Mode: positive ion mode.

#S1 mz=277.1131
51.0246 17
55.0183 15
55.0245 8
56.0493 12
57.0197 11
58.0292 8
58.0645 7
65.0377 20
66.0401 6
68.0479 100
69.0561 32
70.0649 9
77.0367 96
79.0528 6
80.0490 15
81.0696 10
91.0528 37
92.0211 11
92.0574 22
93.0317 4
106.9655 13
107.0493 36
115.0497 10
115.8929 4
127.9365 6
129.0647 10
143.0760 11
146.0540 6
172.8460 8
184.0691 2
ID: Small ions: 70.0649 C4H8N+, 58.0645 C3H8N+, 58.0292 C2H4NO+, 56.0493 C3H6N+, 55.0183 C3H3O+. Tentative formulas, best first: C9H17N4O6+ (score 0.10, explains 88%). It comes off at 0.7 min.

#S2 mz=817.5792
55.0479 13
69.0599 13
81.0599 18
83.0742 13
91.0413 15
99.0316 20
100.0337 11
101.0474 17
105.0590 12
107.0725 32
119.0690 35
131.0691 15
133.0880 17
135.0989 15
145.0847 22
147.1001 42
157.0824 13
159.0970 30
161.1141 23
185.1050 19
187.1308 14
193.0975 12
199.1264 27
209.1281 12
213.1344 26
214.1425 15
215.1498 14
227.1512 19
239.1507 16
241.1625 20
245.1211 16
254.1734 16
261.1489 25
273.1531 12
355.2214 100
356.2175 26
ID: Ion formula C48H81O10+; adduct and structure open. A better scan would help confirm this. Much of the strong signal is not assigned to this ion. It comes off at 1.9 min.

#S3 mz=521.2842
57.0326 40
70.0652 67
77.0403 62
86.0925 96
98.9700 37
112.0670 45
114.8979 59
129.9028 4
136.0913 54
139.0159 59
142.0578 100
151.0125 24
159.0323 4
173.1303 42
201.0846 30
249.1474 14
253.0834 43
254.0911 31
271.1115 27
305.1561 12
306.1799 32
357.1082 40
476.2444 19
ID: Small ions: 70.0652 C4H8N+, 57.0326 C3H5O+. Possible markers: 70.0652 (proline immonium). It comes off at 1.8 min.

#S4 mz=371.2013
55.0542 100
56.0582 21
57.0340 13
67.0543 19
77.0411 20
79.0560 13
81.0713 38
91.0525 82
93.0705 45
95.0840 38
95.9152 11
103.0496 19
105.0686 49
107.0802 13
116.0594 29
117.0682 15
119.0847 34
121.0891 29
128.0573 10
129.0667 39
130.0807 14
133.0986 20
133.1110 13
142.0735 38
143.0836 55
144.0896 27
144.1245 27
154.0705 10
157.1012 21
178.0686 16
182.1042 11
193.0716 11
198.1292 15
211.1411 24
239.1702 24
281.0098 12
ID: Small ions: 157.1012 C12H13+, 107.0802 C3H11N2O2+, 93.0705 C7H9+, 67.0543 C5H7+, 57.0340 C3H5O+, 55.0542 C4H7+. It comes off at 1.9 min.

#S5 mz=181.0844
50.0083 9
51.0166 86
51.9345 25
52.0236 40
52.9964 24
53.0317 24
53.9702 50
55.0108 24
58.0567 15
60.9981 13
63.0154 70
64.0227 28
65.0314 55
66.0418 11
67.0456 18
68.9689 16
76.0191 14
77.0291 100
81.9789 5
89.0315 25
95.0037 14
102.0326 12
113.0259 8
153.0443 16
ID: Tentative composition C10H13O3+. Much of the strong signal is not assigned to this ion. It comes off at 1.5 min.

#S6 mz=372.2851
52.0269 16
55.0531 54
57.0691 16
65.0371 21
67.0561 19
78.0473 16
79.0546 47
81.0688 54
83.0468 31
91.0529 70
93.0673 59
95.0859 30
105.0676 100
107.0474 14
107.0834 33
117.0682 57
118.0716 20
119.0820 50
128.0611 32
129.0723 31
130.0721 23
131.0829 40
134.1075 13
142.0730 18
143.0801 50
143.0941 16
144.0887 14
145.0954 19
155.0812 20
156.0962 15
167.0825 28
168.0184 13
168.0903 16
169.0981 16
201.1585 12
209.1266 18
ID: Tentative composition C24H38NO2+. Another ion of the same compound would help confirm this. Much of the strong signal is not assigned to this ion. It comes off at 1.8 min.

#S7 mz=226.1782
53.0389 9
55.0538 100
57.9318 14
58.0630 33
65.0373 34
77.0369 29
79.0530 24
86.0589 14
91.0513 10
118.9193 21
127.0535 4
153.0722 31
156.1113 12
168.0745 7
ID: Small ions: 86.0589 C4H8NO+, 55.0538 C4H7+, 53.0389 C4H5+. It comes off at 1.8 min.

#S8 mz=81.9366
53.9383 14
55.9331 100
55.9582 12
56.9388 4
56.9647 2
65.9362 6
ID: Reads as inorganic or metal-containing ion. It comes off at 0.8 min.

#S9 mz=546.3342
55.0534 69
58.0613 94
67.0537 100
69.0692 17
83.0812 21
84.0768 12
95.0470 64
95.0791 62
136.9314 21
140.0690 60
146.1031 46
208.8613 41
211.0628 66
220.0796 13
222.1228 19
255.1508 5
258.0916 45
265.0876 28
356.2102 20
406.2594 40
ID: Small ions: 69.0692 C5H9+, 55.0534 C4H7+. It comes off at 1.9 min.

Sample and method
Organism or sample type: Antarctic bacteria
Mass spectrometer: Agilent QTOF
Preparation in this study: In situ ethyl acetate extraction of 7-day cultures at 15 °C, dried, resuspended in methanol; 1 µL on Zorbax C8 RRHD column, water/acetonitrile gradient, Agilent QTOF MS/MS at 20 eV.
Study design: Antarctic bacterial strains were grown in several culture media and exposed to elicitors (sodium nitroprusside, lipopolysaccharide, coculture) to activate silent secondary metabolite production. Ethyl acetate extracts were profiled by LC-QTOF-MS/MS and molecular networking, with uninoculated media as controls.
Medium: CGA
Project: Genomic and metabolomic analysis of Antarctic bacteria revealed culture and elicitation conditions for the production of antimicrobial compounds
Keywords: Metabolome, Antarctic, Bacteria
Repository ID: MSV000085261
